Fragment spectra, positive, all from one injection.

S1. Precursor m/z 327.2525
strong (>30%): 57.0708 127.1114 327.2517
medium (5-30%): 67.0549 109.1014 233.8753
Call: Tentative composition C19H35O4+. Retention 3.0 min.
Peak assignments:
- m/z 57.0708 C4H9+
- m/z 67.0549 C5H7+
- m/z 109.1014 C8H13+
- m/z 127.1114 C8H15O+
- m/z 327.2517 C19H35O4+ precursor

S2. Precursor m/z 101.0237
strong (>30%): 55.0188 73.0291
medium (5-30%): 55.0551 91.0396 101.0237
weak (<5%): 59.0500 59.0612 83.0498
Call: Mass differences fit CO to 73.0291, CH2O2 to 55.0188. No formula scored well. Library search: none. Retention 2.8 min.

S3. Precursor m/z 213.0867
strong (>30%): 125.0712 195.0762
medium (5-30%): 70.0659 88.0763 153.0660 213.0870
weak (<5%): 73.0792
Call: [M+H]+ of C9H12N2O4; a weak lead is O=C(O)CC1NC(=O)C2CCCN2C1=O or something close to it. Class: Carboxylic acids and derivatives. Retention 3.6 min.
Peak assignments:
- m/z 70.0659 C4H8N+
- m/z 88.0763 C4H10NO+
- m/z 125.0712 C6H9N2O+ loss of C3H4O3
- m/z 153.0660 C7H9N2O2+ loss of C2H4O2
- m/z 195.0762 C9H11N2O3+ loss of H2O
- m/z 213.0870 C9H13N2O4+ precursor
Structure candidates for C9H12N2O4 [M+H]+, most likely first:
- O=C(O)CC1NC(=O)C2CCCN2C1=O (0.57)
- none of these (0.43)

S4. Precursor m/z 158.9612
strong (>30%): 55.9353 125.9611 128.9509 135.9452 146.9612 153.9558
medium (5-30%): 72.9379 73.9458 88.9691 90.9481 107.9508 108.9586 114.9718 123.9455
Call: Reads as inorganic or metal-containing ion. Retention 3.5 min.

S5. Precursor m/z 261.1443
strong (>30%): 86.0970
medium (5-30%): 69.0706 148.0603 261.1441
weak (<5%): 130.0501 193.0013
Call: [M+H]+ of C11H20N2O5; probably Leu-Glu, CC(C)CC(N)C(=O)NC(CCC(=O)O)C(=O)O or a near isomer. Class: Carboxylic acids and derivatives. Retention 3.0 min.
Peak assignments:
- m/z 69.0706 C5H9+
- m/z 86.0970 C5H12N+
- m/z 130.0501 C5H8NO3+
- m/z 148.0603 C5H10NO4+
- m/z 261.1441 C11H21N2O5+ precursor
Structure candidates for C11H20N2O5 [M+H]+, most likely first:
- Leu-Glu, CC(C)CC(N)C(=O)NC(CCC(=O)O)C(=O)O (0.88)
- none of these (0.12)

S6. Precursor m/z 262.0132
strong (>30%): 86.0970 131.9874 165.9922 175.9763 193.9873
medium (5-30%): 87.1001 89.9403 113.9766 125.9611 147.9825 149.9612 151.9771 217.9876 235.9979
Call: Reads as inorganic or metal-containing ion. Retention 3.0 min.

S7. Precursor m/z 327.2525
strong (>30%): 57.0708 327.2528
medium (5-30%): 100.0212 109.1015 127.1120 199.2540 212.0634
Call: Tentative composition C19H35O4+. Retention 3.5 min.
Peak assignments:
- m/z 57.0708 C4H9+
- m/z 109.1015 C8H13+
- m/z 127.1120 C8H15O+
- m/z 327.2528 C19H35O4+ precursor

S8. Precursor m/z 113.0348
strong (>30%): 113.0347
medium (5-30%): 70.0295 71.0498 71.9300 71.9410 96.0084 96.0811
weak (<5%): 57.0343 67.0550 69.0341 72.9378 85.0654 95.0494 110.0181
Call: [M+H]+ of C4H4N2O2, probably Uracil, O=c1cc[nH]c(=O)[nH]1. Retention 3.3 min.

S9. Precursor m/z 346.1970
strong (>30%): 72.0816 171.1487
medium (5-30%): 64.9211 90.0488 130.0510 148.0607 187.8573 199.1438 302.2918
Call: [M+H]+ of C15H27N3O6; a weak lead is Val-Val-Glu, CC(C)C(N)C(=O)NC(C(=O)NC(CCC(=O)O)C(=O)O)C(C)C or something close to it. Class: Polypeptides. Retention 3.5 min.
Peak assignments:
- m/z 72.0816 C4H10N+
- m/z 130.0510 C5H8NO3+
- m/z 148.0607 C5H10NO4+
- m/z 171.1487 C9H19N2O+
- m/z 199.1438 C10H19N2O2+
Structure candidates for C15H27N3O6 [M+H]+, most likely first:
- Val-Val-Glu, CC(C)C(N)C(=O)NC(C(=O)NC(CCC(=O)O)C(=O)O)C(C)C (0.63)
- none of these (0.37)

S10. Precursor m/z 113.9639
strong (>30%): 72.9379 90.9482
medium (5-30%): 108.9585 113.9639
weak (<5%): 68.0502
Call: Likely iron adduct ion: FeC2H4NO+. Retention 2.7 min.

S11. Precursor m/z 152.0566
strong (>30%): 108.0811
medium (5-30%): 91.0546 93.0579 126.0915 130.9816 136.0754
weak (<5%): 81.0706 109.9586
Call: Tentative composition C5H6N5O+. A better scan would help confirm this. Some main peaks are unassigned, so the spectrum may be mixed. Retention 3.2 min.

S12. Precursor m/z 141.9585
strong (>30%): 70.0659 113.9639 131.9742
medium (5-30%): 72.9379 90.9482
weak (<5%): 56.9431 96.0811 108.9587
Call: Reads as inorganic or metal-containing ion. Retention 3.2 min.

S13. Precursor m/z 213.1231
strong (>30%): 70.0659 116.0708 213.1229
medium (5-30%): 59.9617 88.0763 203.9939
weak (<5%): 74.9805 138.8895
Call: [M+H]+ of C10H16N2O3; a weak lead is Pro-Pro, O=C(O)C1CCCN1C(=O)C1CCCN1 or something close to it. Class: Carboxylic acids and derivatives. Retention 2.6 min.
Peak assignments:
- m/z 70.0659 C4H8N+
- m/z 88.0763 C4H10NO+
- m/z 116.0708 C5H10NO2+ loss of C5H7NO
- m/z 213.1229 C10H17N2O3+ precursor
Structure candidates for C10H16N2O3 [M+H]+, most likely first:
- Pro-Pro, O=C(O)C1CCCN1C(=O)C1CCCN1 (0.56)
- none of these (0.44)

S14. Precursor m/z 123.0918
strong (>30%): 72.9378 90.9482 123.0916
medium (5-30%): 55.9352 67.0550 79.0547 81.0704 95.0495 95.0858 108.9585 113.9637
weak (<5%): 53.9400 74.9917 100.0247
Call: Small ions: 95.0858 C7H11+, 81.0704 C6H9+, 79.0547 C6H7+. No formula scored well. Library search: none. Retention 3.3 min.

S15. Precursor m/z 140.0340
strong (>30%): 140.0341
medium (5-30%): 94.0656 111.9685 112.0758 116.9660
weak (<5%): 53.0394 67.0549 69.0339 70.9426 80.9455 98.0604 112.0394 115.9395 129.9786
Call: Tentative composition C6H6NO3+. This spectrum alone may not be enough to confirm it. Retention 2.6 min.

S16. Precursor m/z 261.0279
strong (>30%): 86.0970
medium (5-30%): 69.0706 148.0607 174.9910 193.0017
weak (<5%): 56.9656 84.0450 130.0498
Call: No formula scored well. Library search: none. Retention 2.9 min.

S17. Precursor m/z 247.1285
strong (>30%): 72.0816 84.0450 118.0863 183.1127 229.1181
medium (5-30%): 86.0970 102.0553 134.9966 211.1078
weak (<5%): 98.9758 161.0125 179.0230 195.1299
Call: [M+H]+ of C10H18N2O5; a weak lead is H-glu-val-oh, CC(C)C(NC(=O)C(N)CCC(=O)O)C(=O)O or something close to it. Class: Carboxylic acids and derivatives. Retention 2.9 min.
Peak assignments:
- m/z 72.0816 C4H10N+
- m/z 84.0450 C4H6NO+
- m/z 86.0970 C5H12N+
- m/z 102.0553 C4H8NO2+
- m/z 118.0863 C5H12NO2+
- m/z 183.1127 C9H15N2O2+ loss of CH2O2 + H2O
- m/z 211.1078 C10H15N2O3+ loss of 2 H2O
- m/z 229.1181 C10H17N2O4+ loss of H2O
Structure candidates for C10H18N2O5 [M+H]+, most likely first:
- H-glu-val-oh, CC(C)C(NC(=O)C(N)CCC(=O)O)C(=O)O (0.66)
- gamma-glutamylvaline, CC(C)C(NC(=O)CCC(N)C(=O)O)C(=O)O (0.04)
- none of these (0.30)

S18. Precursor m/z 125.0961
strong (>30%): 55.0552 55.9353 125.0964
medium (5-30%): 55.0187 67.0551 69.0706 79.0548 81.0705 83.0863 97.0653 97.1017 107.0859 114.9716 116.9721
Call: Composition C8H13O+; not identified further. Retention 3.3 min.
Peak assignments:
- m/z 55.0187 C3H3O+ loss of C5H10
- m/z 55.0552 C4H7+ loss of C4H6O
- m/z 67.0551 C5H7+ loss of C3H6O
- m/z 69.0706 C5H9+ loss of C3H4O
- m/z 79.0548 C6H7+ loss of C2H6O
- m/z 81.0705 C6H9+ loss of C2H4O
- m/z 83.0863 C6H11+ loss of C2H2O
- m/z 97.0653 C6H9O+ loss of C2H4
- m/z 97.1017 C7H13+ loss of CO
- m/z 107.0859 C8H11+ loss of H2O
- m/z 125.0964 C8H13O+ precursor

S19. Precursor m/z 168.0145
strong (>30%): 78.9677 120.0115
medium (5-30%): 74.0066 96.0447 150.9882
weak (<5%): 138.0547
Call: [M+H]+ of C4H9NO2S2, probably S-Methylthiocysteine, CSSCC(N)C(=O)O. Class: Carboxylic acids and derivatives. Retention 2.7 min.
Peak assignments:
- m/z 74.0066 C2H4NS+ loss of C2H6O2S
- m/z 78.9677 CH3S2+ loss of C3H7NO2
- m/z 120.0115 C3H6NO2S+ loss of CH4S
- m/z 150.9882 C4H7O2S2+ loss of NH3
Structure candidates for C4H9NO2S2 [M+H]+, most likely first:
- S-Methylthiocysteine, CSSCC(N)C(=O)O (0.74)
- none of these (0.26)

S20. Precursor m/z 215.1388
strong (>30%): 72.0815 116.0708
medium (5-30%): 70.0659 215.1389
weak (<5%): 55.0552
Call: [M+H]+ of C10H18N2O3; probably Valylproline, CC(C)C(N)C(=O)N1CCCC1C(=O)O or a near isomer. Class: Carboxylic acids and derivatives. Retention 2.7 min.
Peak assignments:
- m/z 70.0659 C4H8N+
- m/z 72.0815 C4H10N+
- m/z 116.0708 C5H10NO2+ loss of C5H9NO
- m/z 215.1389 C10H19N2O3+ precursor
Structure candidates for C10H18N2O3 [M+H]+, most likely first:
- Valylproline, CC(C)C(N)C(=O)N1CCCC1C(=O)O (0.77)
- none of these (0.23)

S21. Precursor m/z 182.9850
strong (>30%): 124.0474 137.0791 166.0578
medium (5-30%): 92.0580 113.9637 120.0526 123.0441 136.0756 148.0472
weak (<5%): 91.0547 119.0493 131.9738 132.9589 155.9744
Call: Reads as inorganic or metal-containing ion. A better scan would help confirm this. Retention 2.6 min.

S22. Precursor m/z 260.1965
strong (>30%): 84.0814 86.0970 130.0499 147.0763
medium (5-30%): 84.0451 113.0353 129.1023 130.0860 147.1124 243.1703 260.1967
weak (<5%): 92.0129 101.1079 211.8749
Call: [M+H]+ of C12H25N3O3; probably H-Lys-Leu-OH, CC(C)CC(NC(=O)C(N)CCCCN)C(=O)O or a near isomer. Class: Carboxylic acids and derivatives. Retention 2.6 min.
Peak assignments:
- m/z 84.0451 C4H6NO+
- m/z 84.0814 C5H10N+
- m/z 86.0970 C5H12N+
- m/z 113.0353 C4H5N2O2+
- m/z 129.1023 C6H13N2O+
- m/z 130.0499 C5H8NO3+
- m/z 130.0860 C6H12NO2+
- m/z 147.0763 C5H11N2O3+
- m/z 147.1124 C6H15N2O2+
- m/z 243.1703 C12H23N2O3+ loss of NH3
- m/z 260.1967 C12H26N3O3+ precursor
Structure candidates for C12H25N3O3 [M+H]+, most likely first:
- Lysyl-Isoleucine, CCC(C)C(NC(=O)C(N)CCCCN)C(=O)O (0.09)
- isoleucyl-lysine, CCC(C)C(N)C(=O)NC(CCCCN)C(=O)O (0.05)
- H-Lys-Leu-OH, CC(C)CC(NC(=O)C(N)CCCCN)C(=O)O (0.05)
- 6-amino-2-(2-aminohexanoylamino)hexanoic acid, CCCCC(N)C(=O)NC(CCCCN)C(=O)O (0.03)
- none of these (0.78)

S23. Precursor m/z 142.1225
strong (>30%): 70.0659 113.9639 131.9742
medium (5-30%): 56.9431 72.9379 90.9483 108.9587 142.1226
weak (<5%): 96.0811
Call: Composition C8H16NO+; not identified further. Some main peaks are unassigned, so the spectrum may be mixed. Retention 3.0 min.

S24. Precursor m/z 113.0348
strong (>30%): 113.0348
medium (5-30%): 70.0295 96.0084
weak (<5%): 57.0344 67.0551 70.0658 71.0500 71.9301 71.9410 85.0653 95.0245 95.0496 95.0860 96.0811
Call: Tentatively Uracil, O=c1cc[nH]c(=O)[nH]1 (C4H4N2O2, [M+H]+). Retention 2.9 min.
Peak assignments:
- m/z 57.0344 C3H5O+ loss of CN2O
- m/z 70.0295 C3H4NO+ loss of HNCO
- m/z 95.0245 C4H3N2O+ loss of H2O
- m/z 96.0084 C4H2NO2+ loss of NH3
- m/z 113.0348 C4H5N2O2+ precursor
Structure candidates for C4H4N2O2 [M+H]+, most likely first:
- Uracil, O=c1cc[nH]c(=O)[nH]1 (0.62)
- none of these (0.38)

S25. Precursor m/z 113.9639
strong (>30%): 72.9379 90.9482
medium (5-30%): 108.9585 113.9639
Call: Likely iron adduct ion: FeC2H4NO+. Retention 3.1 min.

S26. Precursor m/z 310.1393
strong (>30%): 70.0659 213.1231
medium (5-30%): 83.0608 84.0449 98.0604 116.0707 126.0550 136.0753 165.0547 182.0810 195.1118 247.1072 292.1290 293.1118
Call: [M+H]+ of C14H19N3O5; a weak lead is Gln-Tyr, NC(=O)CCC(N)C(=O)NC(Cc1ccc(O)cc1)C(=O)O or something close to it. Class: Carboxylic acids and derivatives. Retention 3.5 min.
Peak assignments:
- m/z 70.0659 C4H8N+
- m/z 83.0608 C4H7N2+
- m/z 84.0449 C4H6NO+
- m/z 98.0604 C5H8NO+
- m/z 116.0707 C5H10NO2+
- m/z 126.0550 C6H8NO2+
- m/z 136.0753 C8H10NO+
- m/z 165.0547 C9H9O3+
- m/z 182.0810 C9H12NO3+
- m/z 213.1231 C10H17N2O3+ loss of C4H3NO2
- m/z 292.1290 C14H18N3O4+ loss of H2O
Structure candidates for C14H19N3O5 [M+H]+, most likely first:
- Gln-Tyr, NC(=O)CCC(N)C(=O)NC(Cc1ccc(O)cc1)C(=O)O (0.52)
- none of these (0.48)

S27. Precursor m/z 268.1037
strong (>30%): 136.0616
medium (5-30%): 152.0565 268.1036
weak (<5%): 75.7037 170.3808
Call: Tentatively Adenosine, Nc1ncnc2c1ncn2C1OC(CO)C(O)C1O (C10H13N5O4, [M+H]+). Retention 2.6 min.
Peak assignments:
- m/z 136.0616 C5H6N5+
- m/z 152.0565 C5H6N5O+
- m/z 268.1036 C10H14N5O4+ precursor
Structure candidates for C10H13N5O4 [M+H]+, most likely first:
- Adenosine, Nc1ncnc2c1ncn2C1OC(CO)C(O)C1O (0.65)
- none of these (0.35)

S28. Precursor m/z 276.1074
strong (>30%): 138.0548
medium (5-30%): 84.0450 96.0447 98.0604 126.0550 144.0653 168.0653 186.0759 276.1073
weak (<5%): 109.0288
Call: [M+H-H2O]+ of C11H19NO8; probably N-Acetylmuramic Acid, CC(=O)NC1C(O)OC(CO)C(O)C1OC(C)C(=O)O or a near isomer. Class: Organooxygen compounds. Retention 2.8 min.
Peak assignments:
- m/z 84.0450 C4H6NO+
- m/z 96.0447 C5H6NO+
- m/z 98.0604 C5H8NO+
- m/z 126.0550 C6H8NO2+
- m/z 138.0548 C7H8NO2+
- m/z 144.0653 C6H10NO3+
- m/z 168.0653 C8H10NO3+
- m/z 186.0759 C8H12NO4+ loss of C3H6O3
- m/z 276.1073 C11H18NO7+ precursor
Structure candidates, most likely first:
- N-Acetylmuramic Acid, CC(=O)NC1C(O)OC(CO)C(O)C1OC(C)C(=O)O as [M+H-H2O]+ (0.46)
- CC(O)=NC1C2OCC(O2)C(O)C1OC(C)C(=O)O as [M+H]+ (0.13)
- none of these (0.41)

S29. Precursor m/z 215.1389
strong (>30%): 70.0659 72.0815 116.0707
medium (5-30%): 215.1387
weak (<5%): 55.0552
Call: [M+H]+ of C10H18N2O3; probably Valylproline, CC(C)C(N)C(=O)N1CCCC1C(=O)O or a near isomer. Class: Carboxylic acids and derivatives. Retention 3.3 min.
Peak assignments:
- m/z 70.0659 C4H8N+
- m/z 72.0815 C4H10N+
- m/z 116.0707 C5H10NO2+ loss of C5H9NO
- m/z 215.1387 C10H19N2O3+ precursor
Structure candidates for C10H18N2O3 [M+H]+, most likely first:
- Valylproline, CC(C)C(N)C(=O)N1CCCC1C(=O)O (0.77)
- none of these (0.23)

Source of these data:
Mass spectrometer: Q Exactive
Study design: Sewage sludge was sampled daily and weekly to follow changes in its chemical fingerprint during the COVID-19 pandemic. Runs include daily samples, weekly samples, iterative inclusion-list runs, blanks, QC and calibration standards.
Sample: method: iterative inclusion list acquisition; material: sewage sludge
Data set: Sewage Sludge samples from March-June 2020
